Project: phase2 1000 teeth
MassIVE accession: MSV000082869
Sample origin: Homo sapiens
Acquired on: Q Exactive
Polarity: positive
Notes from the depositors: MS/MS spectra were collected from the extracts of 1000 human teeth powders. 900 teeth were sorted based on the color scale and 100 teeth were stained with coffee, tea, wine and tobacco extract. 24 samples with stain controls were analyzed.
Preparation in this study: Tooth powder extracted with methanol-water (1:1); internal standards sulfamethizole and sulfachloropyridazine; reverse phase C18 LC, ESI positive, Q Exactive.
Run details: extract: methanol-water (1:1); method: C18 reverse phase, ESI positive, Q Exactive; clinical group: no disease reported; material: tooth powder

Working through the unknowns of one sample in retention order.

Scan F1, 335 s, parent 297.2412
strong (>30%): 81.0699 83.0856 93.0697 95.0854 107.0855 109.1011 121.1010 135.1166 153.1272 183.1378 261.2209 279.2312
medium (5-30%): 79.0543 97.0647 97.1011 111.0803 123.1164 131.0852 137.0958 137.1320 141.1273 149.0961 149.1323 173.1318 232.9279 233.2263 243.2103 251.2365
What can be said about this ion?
Probably FA 18:2;O, C18H32O3, as [M+H]+.
Fragment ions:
79.0543 C6H7+
81.0699 C6H9+
83.0856 C6H11+
93.0697 C7H9+
95.0854 C7H11+
97.0647 C6H9O+
97.1011 C7H13+
107.0855 C8H11+
109.1011 C8H13+
111.0803 C7H11O+
121.1010 C9H13+
123.1164 C9H15+
131.0852 C10H11+
135.1166 C10H15+
137.0958 C9H13O+
137.1320 C10H17+
141.1273 C9H17O+
149.0961 C10H13O+
149.1323 C11H17+
153.1272 C10H17O+
183.1378 C11H19O2+
233.2263 C17H29+
243.2103 C18H27+
251.2365 C17H31O+
261.2209 C18H29O+
279.2312 C18H31O2+

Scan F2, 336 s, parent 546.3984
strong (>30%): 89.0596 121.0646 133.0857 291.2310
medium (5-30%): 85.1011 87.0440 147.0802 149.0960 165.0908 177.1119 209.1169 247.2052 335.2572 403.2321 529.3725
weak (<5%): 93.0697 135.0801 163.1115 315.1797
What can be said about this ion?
[M+NH4]+ of C29H52O8; a weak lead is CCCCCCCCCc1ccc(OCCOCCOCCOCCOCCOCCOCCO)cc1 or something close to it. Class: Benzene and substituted derivatives.
Fragment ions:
85.1011 C6H13+
87.0440 C4H7O2+
93.0697 C7H9+
121.0646 C8H9O+
135.0801 C9H11O+
147.0802 C10H11O+
149.0960 C10H13O+
163.1115 C11H15O+
165.0908 C10H13O2+
209.1169 C12H17O3+
247.2052 C17H27O+
291.2310 C19H31O2+
315.1797 C16H27O6+
403.2321 C20H35O8+
529.3725 C29H53O8+
Structure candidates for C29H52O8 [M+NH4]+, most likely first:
CCCCCCCCCc1ccc(OCCOCCOCCOCCOCCOCCOCCO)cc1 0.22
CCCCCCC(C)(C)c1ccc(OCCOCCOCCOCCOCCOCCOCCO)cc1 0.18
something else 0.60

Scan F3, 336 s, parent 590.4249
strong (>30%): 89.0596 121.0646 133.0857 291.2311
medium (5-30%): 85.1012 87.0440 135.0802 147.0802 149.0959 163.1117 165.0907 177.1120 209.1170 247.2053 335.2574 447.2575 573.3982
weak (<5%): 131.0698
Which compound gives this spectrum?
[M+NH4]+ of C31H56O9; a weak lead is CCCCCCCCCc1ccc(OCCOCCOCCOCCOCCOCCOCCOCCO)cc1 or something close to it.
Fragment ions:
85.1012 C6H13+
87.0440 C4H7O2+
121.0646 C8H9O+
131.0698 C6H11O3+
135.0802 C9H11O+
147.0802 C10H11O+
149.0959 C10H13O+
163.1117 C11H15O+
165.0907 C10H13O2+
209.1170 C12H17O3+
247.2053 C17H27O+
291.2311 C19H31O2+
447.2575 C22H39O9+
573.3982 C31H57O9+
Structure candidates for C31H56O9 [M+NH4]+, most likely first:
CCCCCCCCCc1ccc(OCCOCCOCCOCCOCCOCCOCCOCCO)cc1 0.30
CCCCCCC(C)(C)c1ccc(OCCOCCOCCOCCOCCOCCOCCOCCO)cc1 0.20
something else 0.50

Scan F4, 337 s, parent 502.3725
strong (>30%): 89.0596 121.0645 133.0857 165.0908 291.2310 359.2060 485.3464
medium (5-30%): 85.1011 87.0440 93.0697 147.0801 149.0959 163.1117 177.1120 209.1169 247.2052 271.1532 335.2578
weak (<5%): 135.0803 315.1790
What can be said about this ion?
[M+NH4]+ of C27H48O7; a weak lead is CCCCCCCCCc1ccc(OCCOCCOCCOCCOCCOCCO)cc1 or something close to it. Class: Benzene and substituted derivatives.
Fragment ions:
85.1011 C6H13+
87.0440 C4H7O2+
93.0697 C7H9+
121.0645 C8H9O+
135.0803 C9H11O+
147.0801 C10H11O+
149.0959 C10H13O+
163.1117 C11H15O+
165.0908 C10H13O2+
209.1169 C12H17O3+
247.2052 C17H27O+
271.1532 C14H23O5+
315.1790 C16H27O6+
359.2060 C18H31O7+
485.3464 C27H49O7+
Structure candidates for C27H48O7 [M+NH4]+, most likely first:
CCCCCCC(C)(C)c1ccc(OCCOCCOCCOCCOCCOCCO)cc1 0.21
CCCCCCCCCc1ccc(OCCOCCOCCOCCOCCOCCO)cc1 0.14
something else 0.65

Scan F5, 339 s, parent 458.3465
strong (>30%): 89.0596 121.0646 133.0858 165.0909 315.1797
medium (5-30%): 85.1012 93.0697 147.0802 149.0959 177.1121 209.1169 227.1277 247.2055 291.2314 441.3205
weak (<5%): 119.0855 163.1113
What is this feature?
[M+NH4]+ of C25H44O6; a weak lead is CCCCCCCCCc1ccc(OCCOCCOCCOCCOCCO)cc1 or something close to it. Class: Benzene and substituted derivatives.
Fragment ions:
85.1012 C6H13+
93.0697 C7H9+
119.0855 C9H11+
121.0646 C8H9O+
147.0802 C10H11O+
149.0959 C10H13O+
163.1113 C11H15O+
165.0909 C10H13O2+
209.1169 C12H17O3+
227.1277 C12H19O4+
247.2055 C17H27O+
315.1797 C16H27O6+
441.3205 C25H45O6+
Structure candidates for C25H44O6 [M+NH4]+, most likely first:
CCCCCCC(C)(C)c1ccc(OCCOCCOCCOCCOCCO)cc1 0.28
CCCCCCCCCc1ccc(OCCOCCOCCOCCOCCO)cc1 0.14
something else 0.58

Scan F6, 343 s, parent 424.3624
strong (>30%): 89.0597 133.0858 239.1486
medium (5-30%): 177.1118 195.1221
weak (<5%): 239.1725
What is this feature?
Likely Laureth-5, CCCCCCCCCCCCOCCOCCOCCOCCOCCO or a close isomer (C22H46O6, [M+NH4]+). Class: Organooxygen compounds.
Fragment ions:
195.1221 C8H19O5+
239.1486 C10H23O6+
Structure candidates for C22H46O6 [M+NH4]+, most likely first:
Laureth-5, CCCCCCCCCCCCOCCOCCOCCOCCOCCO 0.49
CCCCCCCCCCC(C)OCCOCCOCCOCCOCCO 0.17
CCCCCCCCCC(CC)OCCOCCOCCOCCOCCO 0.09
CCCCCCCC(CCCC)OCCOCCOCCOCCOCCO 0.04
something else 0.21

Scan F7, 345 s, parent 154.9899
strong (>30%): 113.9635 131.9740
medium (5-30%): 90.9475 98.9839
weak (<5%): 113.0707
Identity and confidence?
Reads as inorganic or metal-containing ion.

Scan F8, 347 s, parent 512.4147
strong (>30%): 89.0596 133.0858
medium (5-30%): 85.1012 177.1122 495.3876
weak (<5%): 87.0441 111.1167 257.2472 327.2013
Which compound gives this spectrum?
Likely Dodecylheptaglycol, CCCCCCCCCCCCOCCOCCOCCOCCOCCOCCOCCO or a close isomer (C26H54O8, [M+NH4]+). Class: Organooxygen compounds.
Fragment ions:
85.1012 C6H13+
87.0441 C4H7O2+
89.0596 C4H9O2+
111.1167 C8H15+
133.0858 C6H13O3+
177.1122 C8H17O4+
257.2472 C16H33O2+
327.2013 C14H31O8+
495.3876 C26H55O8+
Structure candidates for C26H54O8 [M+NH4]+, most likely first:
Dodecylheptaglycol, CCCCCCCCCCCCOCCOCCOCCOCCOCCOCCOCCO 0.70
something else 0.30

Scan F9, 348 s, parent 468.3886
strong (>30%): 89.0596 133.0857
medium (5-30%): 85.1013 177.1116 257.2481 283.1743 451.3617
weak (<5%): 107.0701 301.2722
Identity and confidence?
Ion C24H54NO7+, likely [M+NH4]+ of C24H50O7; structure open. Class: Organooxygen compounds.
Fragment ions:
85.1013 C6H13+
107.0701 C4H11O3+
257.2481 C16H33O2+
283.1743 C12H27O7+
451.3617 C24H51O7+
Structure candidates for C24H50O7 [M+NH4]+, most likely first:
Hexaethylene glycol monododecyl ether, CCCCCCCCCCCCOCCOCCOCCOCCOCCOCCO 0.38
CCCCCCCCCCC(C)OCCOCCOCCOCCOCCOCCO (in silico) 0.05
something else 0.57

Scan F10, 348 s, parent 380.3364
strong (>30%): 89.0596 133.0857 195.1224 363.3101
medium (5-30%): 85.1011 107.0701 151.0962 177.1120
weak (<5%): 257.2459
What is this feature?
Likely 3,6,9,12-Tetraoxatetracosan-1-ol, CCCCCCCCCCCCOCCOCCOCCOCCO or a close isomer (C20H42O5, [M+NH4]+). Class: Organooxygen compounds.
Fragment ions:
85.1011 C6H13+
107.0701 C4H11O3+
151.0962 C6H15O4+
195.1224 C8H19O5+
363.3101 C20H43O5+
Structure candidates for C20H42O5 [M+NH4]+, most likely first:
3,6,9,12-Tetraoxatetracosan-1-ol, CCCCCCCCCCCCOCCOCCOCCOCCO 0.83
2-[2-[2-[2-(3-methylundecoxy)ethoxy]ethoxy]ethoxy]ethanol, CCCCCCCCC(C)CCOCCOCCOCCOCCO 0.06
something else 0.11

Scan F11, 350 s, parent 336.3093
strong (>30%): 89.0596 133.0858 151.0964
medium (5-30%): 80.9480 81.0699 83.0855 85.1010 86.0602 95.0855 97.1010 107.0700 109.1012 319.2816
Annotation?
Likely Triethylene Glycol Monododecyl Ether, CCCCCCCCCCCCOCCOCCOCCO or a close isomer (C18H38O4, [M+NH4]+). Class: Organooxygen compounds.
Fragment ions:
81.0699 C6H9+
83.0855 C6H11+
85.1010 C6H13+
95.0855 C7H11+
97.1010 C7H13+
107.0700 C4H11O3+
109.1012 C8H13+
151.0964 C6H15O4+
Structure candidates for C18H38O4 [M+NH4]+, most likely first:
Triethylene Glycol Monododecyl Ether, CCCCCCCCCCCCOCCOCCOCCO 0.70
2-[2-[2-(10-methylundecoxy)ethoxy]ethoxy]ethanol, CC(C)CCCCCCCCCOCCOCCOCCO 0.06
2-[2-[2-(3-methylundecoxy)ethoxy]ethoxy]ethanol, CCCCCCCCC(C)CCOCCOCCOCCO 0.05
2-[2-[2-(9-methylundecoxy)ethoxy]ethoxy]ethanol, CCC(C)CCCCCCCCOCCOCCOCCO 0.04
2-[2-[2-(5-methylundecoxy)ethoxy]ethoxy]ethanol, CCCCCCC(C)CCCCOCCOCCOCCO 0.03
something else 0.12

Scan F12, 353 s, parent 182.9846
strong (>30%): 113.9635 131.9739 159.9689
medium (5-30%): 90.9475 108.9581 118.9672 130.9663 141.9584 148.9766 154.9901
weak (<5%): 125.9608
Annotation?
Reads as inorganic or metal-containing ion.

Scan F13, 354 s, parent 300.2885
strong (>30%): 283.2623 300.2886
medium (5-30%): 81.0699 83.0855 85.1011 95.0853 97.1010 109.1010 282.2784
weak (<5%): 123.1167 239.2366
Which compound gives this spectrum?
Likely Palmitoylethanolamide, CCCCCCCCCCCCCCCC(=O)NCCO or a close isomer (C18H37NO2, [M+H]+). Class: Organonitrogen compounds.
Fragment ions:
81.0699 C6H9+
83.0855 C6H11+
85.1011 C6H13+
95.0853 C7H11+
97.1010 C7H13+
109.1010 C8H13+
123.1167 C9H15+
239.2366 C16H31O+
282.2784 C18H36NO+
283.2623 C18H35O2+
300.2886 C18H38NO2+ (precursor)
Structure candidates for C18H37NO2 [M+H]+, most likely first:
Palmitoylethanolamide, CCCCCCCCCCCCCCCC(=O)NCCO 0.76
2-aminoethyl hexadecanoate, CCCCCCCCCCCCCCCC(=O)OCCN 0.04
something else 0.20

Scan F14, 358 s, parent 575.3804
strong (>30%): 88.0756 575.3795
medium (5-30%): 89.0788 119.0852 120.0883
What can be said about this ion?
[M+Na]+ of C34H52N2O4, probably Antioxidant 1024, CC(C)(C)c1cc(CCC(=O)NNC(=O)CCc2cc(C(C)(C)C)c(O)c(C(C)(C)C)c2)cc(C(C)(C)C)c1O. This ion alone may not settle the call.
Fragment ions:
88.0756 C4H10NO+
119.0852 C9H11+
575.3795 C34H52N2NaO4+ (precursor)

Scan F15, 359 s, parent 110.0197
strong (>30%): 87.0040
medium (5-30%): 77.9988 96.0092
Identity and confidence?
Likely magnesium adduct ion: MgC2H4N3O+. This scan alone may not settle the call.
